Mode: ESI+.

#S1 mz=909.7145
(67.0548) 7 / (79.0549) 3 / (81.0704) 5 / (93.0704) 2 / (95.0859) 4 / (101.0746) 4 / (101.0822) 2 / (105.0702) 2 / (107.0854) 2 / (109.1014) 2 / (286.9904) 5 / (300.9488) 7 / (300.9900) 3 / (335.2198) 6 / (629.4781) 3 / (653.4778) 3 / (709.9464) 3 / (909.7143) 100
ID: Tentative composition C55H98NaO8+. Retention time: 10.3 min. Energy setting: 40.
Fragment ions: 67.0548: C5H7+ | 79.0549: C6H7+ | 81.0704: C6H9+ | 93.0704: C7H9+ | 95.0859: C7H11+ | 105.0702: C8H9+ | 107.0854: C8H11+ | 109.1014: C8H13+ | 335.2198: C18H32NaO4+ | 653.4778: C39H66NaO6+ | 909.7143: C55H98NaO8+ precursor

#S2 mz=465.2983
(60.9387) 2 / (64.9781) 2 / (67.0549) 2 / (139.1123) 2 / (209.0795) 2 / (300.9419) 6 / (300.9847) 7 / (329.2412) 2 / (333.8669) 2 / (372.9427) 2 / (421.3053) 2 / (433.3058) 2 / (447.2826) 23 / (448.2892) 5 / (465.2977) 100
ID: Fragments with one fitting formula: 139.1123 C9H15O+, 67.0549 C5H7+. Retention time: 10.3 min. Energy setting: 40.

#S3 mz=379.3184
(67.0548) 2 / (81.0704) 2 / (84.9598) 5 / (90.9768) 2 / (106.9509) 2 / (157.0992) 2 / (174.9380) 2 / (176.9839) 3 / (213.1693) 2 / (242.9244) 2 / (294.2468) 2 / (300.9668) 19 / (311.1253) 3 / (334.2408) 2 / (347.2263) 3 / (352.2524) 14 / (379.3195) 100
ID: Fragments with one fitting formula: 81.0704 C6H9+, 67.0548 C5H7+. The spectrum may be mixed. Retention time: 10.3 min. Energy setting: 40.

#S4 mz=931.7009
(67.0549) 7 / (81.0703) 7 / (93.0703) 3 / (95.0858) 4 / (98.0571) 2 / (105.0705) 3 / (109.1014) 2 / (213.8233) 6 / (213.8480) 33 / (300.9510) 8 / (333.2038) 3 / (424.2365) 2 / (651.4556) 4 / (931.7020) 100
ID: Fragments with one fitting formula: 109.1014 C8H13+, 105.0705 C8H9+, 95.0858 C7H11+, 93.0703 C7H9+, 81.0703 C6H9+, 67.0549 C5H7+. Retention time: 10.3 min. Energy setting: 40.

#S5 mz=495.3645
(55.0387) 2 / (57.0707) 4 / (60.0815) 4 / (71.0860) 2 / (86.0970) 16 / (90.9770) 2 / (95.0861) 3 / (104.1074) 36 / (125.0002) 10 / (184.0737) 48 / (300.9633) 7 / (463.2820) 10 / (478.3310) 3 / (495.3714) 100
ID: Fragments with one fitting formula: 104.1074 C5H14NO+, 95.0861 C7H11+, 86.0970 C5H12N+, 60.0815 C3H10N+, 57.0707 C4H9+. Retention time: 10.3 min. Energy setting: 40.

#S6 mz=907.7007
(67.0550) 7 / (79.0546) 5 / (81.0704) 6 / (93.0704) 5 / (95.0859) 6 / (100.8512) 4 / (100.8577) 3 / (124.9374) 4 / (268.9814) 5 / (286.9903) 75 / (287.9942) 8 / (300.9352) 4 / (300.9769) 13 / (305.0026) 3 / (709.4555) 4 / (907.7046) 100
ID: Fragments with one fitting formula: 95.0859 C7H11+, 93.0704 C7H9+, 81.0704 C6H9+, 79.0546 C6H7+, 67.0550 C5H7+. Retention time: 10.3 min. Energy setting: 40.

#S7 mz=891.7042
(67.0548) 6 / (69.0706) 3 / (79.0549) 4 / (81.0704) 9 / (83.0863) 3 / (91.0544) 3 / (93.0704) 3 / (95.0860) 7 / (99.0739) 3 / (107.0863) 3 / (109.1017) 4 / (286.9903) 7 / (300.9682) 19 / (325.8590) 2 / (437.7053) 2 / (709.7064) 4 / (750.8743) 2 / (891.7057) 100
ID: Tentative composition C55H96NaO7+. A better scan would help confirm this. Confidence 0.76. Retention time: 10.3 min. Energy setting: 40.
Fragment ions: 67.0548: C5H7+ | 69.0706: C5H9+ | 79.0549: C6H7+ | 81.0704: C6H9+ | 83.0863: C6H11+ | 91.0544: C7H7+ | 93.0704: C7H9+ | 95.0860: C7H11+ | 107.0863: C8H11+ | 109.1017: C8H13+ | 891.7057: C55H96NaO7+ precursor

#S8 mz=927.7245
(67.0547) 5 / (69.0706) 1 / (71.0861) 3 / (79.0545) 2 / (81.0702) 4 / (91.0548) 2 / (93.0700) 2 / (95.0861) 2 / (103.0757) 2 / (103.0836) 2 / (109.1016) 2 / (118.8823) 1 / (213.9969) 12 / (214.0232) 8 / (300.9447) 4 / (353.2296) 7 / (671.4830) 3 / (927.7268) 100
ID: Tentative composition C55H100NaO9+. A better scan would help confirm this. Retention time: 10.3 min. Energy setting: 40.

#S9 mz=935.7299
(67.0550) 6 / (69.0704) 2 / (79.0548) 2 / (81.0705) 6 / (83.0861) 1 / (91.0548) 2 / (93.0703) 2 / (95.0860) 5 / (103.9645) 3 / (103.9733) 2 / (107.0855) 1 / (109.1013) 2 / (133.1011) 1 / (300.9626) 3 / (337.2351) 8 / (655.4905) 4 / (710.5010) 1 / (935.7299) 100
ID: Tentative composition C57H100NaO8+. Confidence 0.63. Retention time: 10.3 min. Energy setting: 40.
Fragment ions: 67.0550: C5H7+ | 69.0704: C5H9+ | 79.0548: C6H7+ | 81.0705: C6H9+ | 83.0861: C6H11+ | 91.0548: C7H7+ | 93.0703: C7H9+ | 95.0860: C7H11+ | 107.0855: C8H11+ | 109.1013: C8H13+ | 133.1011: C10H13+ | 337.2351: C18H34NaO4+ | 655.4905: C39H68NaO6+ | 935.7299: C57H100NaO8+ precursor

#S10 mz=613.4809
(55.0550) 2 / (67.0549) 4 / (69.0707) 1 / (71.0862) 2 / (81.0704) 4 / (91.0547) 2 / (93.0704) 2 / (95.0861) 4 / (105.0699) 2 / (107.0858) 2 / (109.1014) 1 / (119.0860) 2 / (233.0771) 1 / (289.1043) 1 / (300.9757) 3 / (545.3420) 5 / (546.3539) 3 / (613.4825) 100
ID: Composition C39H65O5+; not identified further. Class: Glycerolipids. A better scan would help confirm this. Confidence 0.98. Retention time: 10.3 min. Energy setting: 40.
Fragment ions: 55.0550: C4H7+ | 67.0549: C5H7+ | 69.0707: C5H9+ | 71.0862: C5H11+ | 81.0704: C6H9+ | 91.0547: C7H7+ | 93.0704: C7H9+ | 95.0861: C7H11+ | 105.0699: C8H9+ | 107.0858: C8H11+ | 109.1014: C8H13+ | 119.0860: C9H11+ | 613.4825: C39H65O5+ precursor

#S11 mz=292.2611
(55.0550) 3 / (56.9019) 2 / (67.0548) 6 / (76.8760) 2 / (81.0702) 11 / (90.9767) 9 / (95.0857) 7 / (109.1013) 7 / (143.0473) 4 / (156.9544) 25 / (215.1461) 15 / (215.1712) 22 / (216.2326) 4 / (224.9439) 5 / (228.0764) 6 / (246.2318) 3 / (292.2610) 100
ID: Tentative composition C17H35NNaO+. Another ion of the same compound would help confirm this. Retention time: 10.4 min. Energy setting: 40.

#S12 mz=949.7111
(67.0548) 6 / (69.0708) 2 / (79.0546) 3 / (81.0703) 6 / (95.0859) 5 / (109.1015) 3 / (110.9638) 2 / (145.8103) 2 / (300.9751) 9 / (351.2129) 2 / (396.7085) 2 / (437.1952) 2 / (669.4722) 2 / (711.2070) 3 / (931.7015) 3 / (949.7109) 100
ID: Tentative composition C52H102O12P+. Confidence 0.51. Retention time: 10.4 min. Energy setting: 40.
Fragment ions: 67.0548: C5H7+ | 69.0708: C5H9+ | 79.0546: C6H7+ | 81.0703: C6H9+ | 95.0859: C7H11+ | 109.1015: C8H13+ | 351.2129: C27H27+ | 669.4722: C34H70O10P+ | 931.7015: C52H100O11P+ loss of H2O | 949.7109: C52H102O12P+ precursor

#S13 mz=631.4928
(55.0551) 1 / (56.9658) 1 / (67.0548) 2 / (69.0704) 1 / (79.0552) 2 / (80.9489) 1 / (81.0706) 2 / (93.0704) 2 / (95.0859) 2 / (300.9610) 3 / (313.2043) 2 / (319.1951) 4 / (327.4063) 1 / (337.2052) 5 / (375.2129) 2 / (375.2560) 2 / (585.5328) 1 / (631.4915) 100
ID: Composition C37H68NaO6+; not identified further. A better scan would help confirm this. The spectrum may be mixed. Retention time: 10.4 min. Energy setting: 40.

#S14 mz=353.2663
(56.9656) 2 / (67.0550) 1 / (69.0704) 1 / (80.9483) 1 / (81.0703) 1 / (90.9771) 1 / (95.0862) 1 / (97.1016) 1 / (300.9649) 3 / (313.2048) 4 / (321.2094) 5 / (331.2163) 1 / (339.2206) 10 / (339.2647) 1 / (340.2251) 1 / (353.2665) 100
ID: Tentative composition C19H38NaO4+. A better scan would help confirm this. Retention time: 10.4 min. Energy setting: 40.

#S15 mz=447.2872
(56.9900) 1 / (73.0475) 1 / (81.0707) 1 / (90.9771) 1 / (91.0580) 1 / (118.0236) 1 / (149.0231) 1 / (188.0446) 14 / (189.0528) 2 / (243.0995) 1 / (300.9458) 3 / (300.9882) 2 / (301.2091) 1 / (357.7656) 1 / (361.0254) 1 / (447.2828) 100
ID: Fragments with one fitting formula: 81.0707 C6H9+. Ranked ion formulas (unconfirmed): C23H44O6P+ (score 0.47, explains 48%). The spectrum may be mixed. Retention time: 10.4 min. Energy setting: 40.

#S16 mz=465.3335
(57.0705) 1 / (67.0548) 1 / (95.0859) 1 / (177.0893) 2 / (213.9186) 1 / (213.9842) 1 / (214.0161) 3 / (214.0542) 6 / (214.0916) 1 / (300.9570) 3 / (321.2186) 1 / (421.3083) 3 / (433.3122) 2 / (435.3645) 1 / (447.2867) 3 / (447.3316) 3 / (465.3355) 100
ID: Composition C29H46NaO3+; not identified further. Another ion of the same compound would help confirm this. Retention time: 10.4 min. Energy setting: 40.

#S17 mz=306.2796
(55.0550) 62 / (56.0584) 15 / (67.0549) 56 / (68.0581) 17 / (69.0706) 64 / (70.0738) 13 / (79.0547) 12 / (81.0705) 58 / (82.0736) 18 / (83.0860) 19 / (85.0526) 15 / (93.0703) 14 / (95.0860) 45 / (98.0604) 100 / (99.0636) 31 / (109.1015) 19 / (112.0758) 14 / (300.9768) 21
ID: Ion C20H36NO+, likely [M+H]+ of C20H35NO; structure open. Confidence 0.70. Retention time: 10.4 min. Energy setting: 40.
Candidates for C20H35NO [M+H]+, with the chance of each: 2-[(8Z,11Z)-heptadeca-8,11-dienyl]-4,5-dihydro-1,3-oxazole, CCCCCC=CCC=CCCCCCCCC1=NCCO1 0.30 | something else 0.70
Fragment ions: 55.0550: C4H7+ | 67.0549: C5H7+ | 69.0706: C5H9+ | 79.0547: C6H7+ | 81.0705: C6H9+ | 83.0860: C6H11+ | 93.0703: C7H9+ | 95.0860: C7H11+ | 98.0604: C5H8NO+ | 109.1015: C8H13+ | 112.0758: C6H10NO+

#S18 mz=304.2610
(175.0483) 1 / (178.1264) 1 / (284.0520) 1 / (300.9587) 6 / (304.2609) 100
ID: Tentative composition C18H35NNaO+. May be an in-source fragment. Retention time: 10.4 min. Energy setting: 40.

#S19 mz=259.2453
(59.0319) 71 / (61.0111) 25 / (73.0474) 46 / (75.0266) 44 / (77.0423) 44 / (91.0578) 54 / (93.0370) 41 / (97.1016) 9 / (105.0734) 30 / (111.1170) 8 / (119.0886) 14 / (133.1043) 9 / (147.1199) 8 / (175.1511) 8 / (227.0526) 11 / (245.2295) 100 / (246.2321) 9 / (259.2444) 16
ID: No confident match or formula. Retention time: 10.4 min. Energy setting: 40.

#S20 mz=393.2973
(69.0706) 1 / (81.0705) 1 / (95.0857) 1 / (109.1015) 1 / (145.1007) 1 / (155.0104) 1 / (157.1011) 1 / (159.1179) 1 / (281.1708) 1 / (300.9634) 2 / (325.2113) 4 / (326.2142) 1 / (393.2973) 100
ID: Composition C22H42NaO4+; not identified further. A better scan would help confirm this. Retention time: 10.4 min. Energy setting: 40.

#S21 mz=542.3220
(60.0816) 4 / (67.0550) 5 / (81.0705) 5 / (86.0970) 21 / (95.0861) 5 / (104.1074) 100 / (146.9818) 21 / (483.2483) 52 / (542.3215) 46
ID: Ion C26H50NNaO7P+, likely [M+Na]+ of C26H50NO7P; structure open. Confidence 0.97. Retention time: 10.4 min. Energy setting: 40.
Fragment ions: 60.0816: C3H10N+ | 67.0550: C5H7+ | 81.0705: C6H9+ | 86.0970: C5H12N+ | 95.0861: C7H11+ | 104.1074: C5H14NO+ | 146.9818: C2H5NaO4P+ | 483.2483: C23H41NaO7P+ loss of C3H9N | 542.3215: C26H50NNaO7P+ precursor

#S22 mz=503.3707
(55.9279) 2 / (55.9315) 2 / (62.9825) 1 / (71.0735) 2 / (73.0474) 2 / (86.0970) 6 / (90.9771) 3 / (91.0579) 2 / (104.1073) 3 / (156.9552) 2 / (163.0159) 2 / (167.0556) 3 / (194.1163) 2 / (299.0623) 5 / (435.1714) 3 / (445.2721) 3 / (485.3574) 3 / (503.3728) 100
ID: Fragments with one fitting formula: 104.1073 C5H14NO+, 86.0970 C5H12N+. Retention time: 10.4 min. Energy setting: 40.

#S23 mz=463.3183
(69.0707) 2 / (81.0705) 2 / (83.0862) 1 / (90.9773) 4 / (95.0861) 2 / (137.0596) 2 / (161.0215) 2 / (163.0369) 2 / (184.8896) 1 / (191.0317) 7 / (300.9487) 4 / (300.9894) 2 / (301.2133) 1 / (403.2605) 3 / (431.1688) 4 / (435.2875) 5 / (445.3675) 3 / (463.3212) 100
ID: Tentative composition C29H44NaO3+. Another ion of the same compound would help confirm this. The spectrum may be mixed. Retention time: 10.4 min. Energy setting: 40.

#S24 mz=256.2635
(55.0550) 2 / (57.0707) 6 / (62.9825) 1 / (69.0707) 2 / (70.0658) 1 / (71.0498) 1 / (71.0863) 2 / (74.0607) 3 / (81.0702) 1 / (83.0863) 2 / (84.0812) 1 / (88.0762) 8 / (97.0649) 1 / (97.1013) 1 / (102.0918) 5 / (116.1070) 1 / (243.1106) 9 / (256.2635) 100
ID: [M+H]+ of C16H33NO; probably Palmitamide, CCCCCCCCCCCCCCCC(N)=O or a near isomer. Confidence 0.84. Retention time: 10.4 min. Energy setting: 40.
Candidates for C16H33NO [M+H]+, with the chance of each: Palmitamide, CCCCCCCCCCCCCCCC(N)=O 0.84 | something else 0.16
Fragment ions: 55.0550: C4H7+ | 57.0707: C4H9+ | 69.0707: C5H9+ | 70.0658: C4H8N+ | 71.0498: C4H7O+ | 71.0863: C5H11+ | 74.0607: C3H8NO+ | 81.0702: C6H9+ | 83.0863: C6H11+ | 84.0812: C5H10N+ | 88.0762: C4H10NO+ | 97.0649: C6H9O+ | 97.1013: C7H13+ | 102.0918: C5H12NO+ | 116.1070: C6H14NO+ | 256.2635: C16H34NO+ precursor

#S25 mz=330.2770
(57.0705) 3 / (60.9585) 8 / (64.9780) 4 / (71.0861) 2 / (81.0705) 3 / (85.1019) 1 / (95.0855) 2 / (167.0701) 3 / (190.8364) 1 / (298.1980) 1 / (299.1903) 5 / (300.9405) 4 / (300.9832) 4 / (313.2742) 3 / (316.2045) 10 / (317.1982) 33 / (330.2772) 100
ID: Composition C20H37NNaO+; not identified further. Another ion of the same compound would help confirm this. Retention time: 10.4 min. Energy setting: 40.

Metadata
Species: Triticum aestivum
Acquired on: Thermo Q Exactive HF-X Orbitrap
Sample: strain: Zhoumai 22; method: positive polarity, C18; extract: 80% methanol; material: grain; cultivar: ZM22; sample source: wheat grains
Title: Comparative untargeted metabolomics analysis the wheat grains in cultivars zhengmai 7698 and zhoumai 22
